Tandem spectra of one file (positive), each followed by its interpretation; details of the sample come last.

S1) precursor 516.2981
462.2657 -> I=999 "C26H40NO4S+ (3 H2O lost)", 337.2535 -> I=816 "C24H33O+", 463.2677 -> I=441,
209.1331 -> I=392 "C16H17+", 199.1481 -> I=340 "C15H19+", 208.0623 -> I=319,
338.2563 -> I=277, 227.1443 -> I=240, 126.0244 -> I=219,
319.2429 -> I=208 "C24H31+", 213.1626 -> I=140, 185.1326 -> I=136 "C14H17+",
227.1808 -> I=131, 243.1715 -> I=126, 223.1525 -> I=114,
173.1354 -> I=105 "C10H21S+", 211.1493 -> I=99, 239.1829 -> I=98 "C15H27S+"
Annotation: Likely formula C26H45NO7S ([M+H]+, ion C26H46NO7S+). Class: Steroids and steroid derivatives. Retention 252 s.
Possible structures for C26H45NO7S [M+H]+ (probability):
  CC(CCC(=O)NCCS(=O)(=O)O)C1CCC2C3(O)CCC4CC(O)CCC4(C)C3CC(O)C12C, p=0.11
  taurohyocholic acid, CC(CCC(=O)NCCS(=O)(=O)O)C1CCC2C3C(O)C(O)C4CC(O)CCC4(C)C3CCC12C, p=0.06
  CC(CCC(=O)NCCS(=O)(=O)O)C1CCC2C3CC(O)C4CC(O)CCC4(C)C3CC(O)C12C, p=0.05
  CC1CC(O)CC2CC(O)C3C(CC(O)C4(C)C(C(C)CCC(=O)NCCS(=O)(=O)O)CCC34)C12, p=0.03
  something else, p=0.75

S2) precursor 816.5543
184.0722 -> I=999 "C5H15NO4P+", 816.5606 -> I=185 "C47H79NO8P+ precursor", 756.5350 -> I=61 "C45H75NO6P+ (C2H4O2 lost)",
362.1580 -> I=54, 185.0788 -> I=46, 320.1471 -> I=32,
355.0564 -> I=30, 281.1034 -> I=29, 759.6334 -> I=27,
293.1807 -> I=25, 814.5447 -> I=24, 338.1560 -> I=24
Annotation: Tentative composition C47H79NO8P+. Class: Glycerophospholipids. Retention 536 s.

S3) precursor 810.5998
184.0729 -> I=999 "C5H15NO4P+", 334.1629 -> I=187 "C11H29NO8P+", 352.1760 -> I=136,
185.0754 -> I=80, 288.1558 -> I=66 "C10H27NO6P+", 306.1676 -> I=66,
335.1737 -> I=50, 353.1745 -> I=37, 243.1341 -> I=35,
316.1581 -> I=33, 208.0927 -> I=31, 125.0020 -> I=30,
468.2921 -> I=29, 146.9801 -> I=29, 260.1678 -> I=29,
270.1460 -> I=28, 336.1784 -> I=25, 752.5735 -> I=25
Annotation: Likely the lipid PC 38:4 (C46H84NO8P, [M+H]+). Retention 543 s.

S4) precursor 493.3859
381.2602 -> I=999 "C20H38NaO5+", 493.3855 -> I=932 "C28H54NaO5+ precursor", 269.1362 -> I=214 "C12H22NaO5+",
382.2689 -> I=141, 270.1355 -> I=56, 383.2602 -> I=48,
223.1244 -> I=41, 176.0689 -> I=32, 309.1681 -> I=32,
135.1049 -> I=28, 335.0602 -> I=27, 147.0831 -> I=27,
280.9423 -> I=27
Annotation: Likely formula C28H54O5 ([M+Na]+, ion C28H54NaO5+). Retention 546 s.
Possible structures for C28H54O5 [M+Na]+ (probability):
  2-ethylhexyl 6-[6-(2-ethylhexoxy)-6-oxohexoxy]hexanoate, CCCCC(CC)COC(=O)CCCCCOCCCCCC(=O)OCC(CC)CCCC, p=0.21
  CCCCC(CC)COC(=O)CC(OCC(CC)CCCC)C(=O)OCC(CC)CCCC (in silico), p=0.03
  something else, p=0.76

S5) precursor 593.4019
593.4017 -> I=999 "C32H58NaO8+ precursor", 213.0764 -> I=952 "C10H13O5+", 591.3836 -> I=443,
195.0662 -> I=267, 533.3799 -> I=248 "C30H54NaO6+ (C2H4O2 lost)", 481.2743 -> I=210,
479.2621 -> I=176 "C24H40NaO8+", 214.0821 -> I=111, 177.0549 -> I=94 "C10H9O3+",
534.3839 -> I=85, 310.3146 -> I=82, 421.2604 -> I=81,
149.0593 -> I=70 "C9H9O2+", 312.3293 -> I=68, 367.1367 -> I=62 "C16H24NaO8+",
215.0827 -> I=59, 480.2670 -> I=59, 422.2533 -> I=53
Annotation: [M+Na]+ of C32H58O8; best candidate, uncertain: tris(2-ethylhexyl) 2-acetyloxypropane-1,2,3-tricarboxylate, CCCCC(CC)COC(=O)CC(CC(=O)OCC(CC)CCCC)(OC(C)=O)C(=O)OCC(CC)CCCC. Class: Carboxylic acids and derivatives. Retention 507 s.
Possible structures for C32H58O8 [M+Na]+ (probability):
  tris(2-ethylhexyl) 2-acetyloxypropane-1,2,3-tricarboxylate, CCCCC(CC)COC(=O)CC(CC(=O)OCC(CC)CCCC)(OC(C)=O)C(=O)OCC(CC)CCCC, p=0.56
  CC(=O)OC(CC(=O)OCCCCCC(C)C)(CC(=O)OCCCCCC(C)C)C(=O)OCCCCCC(C)C, p=0.06
  something else, p=0.38

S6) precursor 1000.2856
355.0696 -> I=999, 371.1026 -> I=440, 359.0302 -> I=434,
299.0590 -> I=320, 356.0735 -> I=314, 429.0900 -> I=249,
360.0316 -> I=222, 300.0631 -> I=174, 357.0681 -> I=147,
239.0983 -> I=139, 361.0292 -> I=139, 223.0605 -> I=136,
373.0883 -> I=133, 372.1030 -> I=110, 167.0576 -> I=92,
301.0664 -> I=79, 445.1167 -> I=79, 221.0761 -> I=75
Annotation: Likely siloxane background ion. Retention 607 s.

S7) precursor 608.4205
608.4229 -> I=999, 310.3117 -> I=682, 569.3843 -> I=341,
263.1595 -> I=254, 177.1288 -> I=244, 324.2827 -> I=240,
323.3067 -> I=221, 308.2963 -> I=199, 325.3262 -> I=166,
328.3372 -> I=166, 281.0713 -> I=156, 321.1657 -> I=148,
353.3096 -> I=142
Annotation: Tentative composition C36H60NNaO3P+. Another ion of the same compound would help confirm this. Retention 562 s.

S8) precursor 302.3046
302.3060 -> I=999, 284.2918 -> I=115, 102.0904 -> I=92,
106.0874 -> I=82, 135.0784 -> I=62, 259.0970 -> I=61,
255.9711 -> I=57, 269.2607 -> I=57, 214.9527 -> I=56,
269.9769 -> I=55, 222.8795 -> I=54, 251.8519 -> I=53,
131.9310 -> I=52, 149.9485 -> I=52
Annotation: Tentative composition C18H40NO2+. Retention 317 s.

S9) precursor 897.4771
563.2253 -> I=999 "C32H35O9+", 619.2878 -> I=633 "C36H43O9+", 675.3525 -> I=346 "C40H51O9+",
564.2336 -> I=319 "C32H36O9+•", 163.1106 -> I=253, 415.1763 -> I=188 "C23H27O7+",
620.2899 -> I=178, 676.3495 -> I=115, 149.0576 -> I=102,
107.0490 -> I=98 "C7H7O+", 332.1852 -> I=90, 378.1915 -> I=78,
471.2360 -> I=77 "C27H35O7+", 711.2799 -> I=77 "C41H43O11+", 731.4094 -> I=73 "C51H55O4+",
621.2941 -> I=68, 565.2377 -> I=67, 205.1187 -> I=64
Annotation: Tentative composition C53H69O12+. Retention 539 s.
Possible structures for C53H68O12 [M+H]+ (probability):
  CC(C)(C)c1cc(CCC(=O)OCC(COC(=O)CCc2ccc(O)cc2)(COC(=O)CCc2ccc(O)cc2)COC(=O)CCc2cc(C(C)(C)C)c(O)c(C(C)(C)C)c2)ccc1O (in silico), p=0.14
  something else, p=0.86

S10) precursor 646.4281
646.4307 -> I=999 "C35H61NNaO8+ precursor", 586.4069 -> I=304 "C33H57NNaO6+ (C2H4O2 lost)", 280.1535 -> I=297 "C15H22NO4+",
474.2805 -> I=141 "C25H41NNaO6+", 234.1480 -> I=133 "C14H20NO2+", 587.4099 -> I=105,
262.1427 -> I=97 "C15H20NO3+", 475.2943 -> I=95, 534.3050 -> I=85 "C27H45NNaO8+",
526.3901 -> I=74 "C33H52NO4+", 644.4147 -> I=74, 414.2641 -> I=72,
216.1399 -> I=70, 298.1641 -> I=68 "C15H24NO5+", 362.1533 -> I=48,
244.1311 -> I=45 "C13H19NNaO2+", 281.1530 -> I=44 "C19H21O2+", 216.1045 -> I=39
Annotation: Likely formula C35H61NO8 ([M+Na]+, ion C35H61NNaO8+). Retention 489 s.

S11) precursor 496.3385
184.0727 -> I=999 "C5H15NO4P+", 104.1053 -> I=145, 313.2699 -> I=103,
185.0757 -> I=85, 496.3380 -> I=84 "C24H51NO7P+ precursor", 124.9980 -> I=66,
439.1905 -> I=32, 163.0104 -> I=30, 135.1144 -> I=29,
189.0812 -> I=27, 339.1210 -> I=27
Annotation: Tentative composition C24H51NO7P+. Class: Glycerophospholipids. Another ion of the same compound would help confirm this. Retention 352 s.

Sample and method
Instrument: maXis
Method: positive ESI, C18, maXis qTOF
Run type: blank
Project: BileAcid - AnimalExtracts 88 positive
Keywords: bile acid, animal extract
Accession: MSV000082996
